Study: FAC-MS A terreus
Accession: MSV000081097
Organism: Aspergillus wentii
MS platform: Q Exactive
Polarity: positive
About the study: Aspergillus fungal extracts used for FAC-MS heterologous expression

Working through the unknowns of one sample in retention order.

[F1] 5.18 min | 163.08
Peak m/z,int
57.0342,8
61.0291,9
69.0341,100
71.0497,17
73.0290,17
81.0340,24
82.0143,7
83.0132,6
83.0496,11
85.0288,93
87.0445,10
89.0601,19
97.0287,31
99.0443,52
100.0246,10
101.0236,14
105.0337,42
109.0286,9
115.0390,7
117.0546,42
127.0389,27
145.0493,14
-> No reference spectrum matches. Formula: undetermined.

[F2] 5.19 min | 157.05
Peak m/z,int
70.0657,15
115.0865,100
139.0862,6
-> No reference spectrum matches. Formula: undetermined.

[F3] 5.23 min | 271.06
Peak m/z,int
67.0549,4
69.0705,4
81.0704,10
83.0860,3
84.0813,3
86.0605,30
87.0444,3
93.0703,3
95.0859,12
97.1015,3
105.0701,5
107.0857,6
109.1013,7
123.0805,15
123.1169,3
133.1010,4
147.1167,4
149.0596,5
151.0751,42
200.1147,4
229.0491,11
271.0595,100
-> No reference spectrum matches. Formula: undetermined.
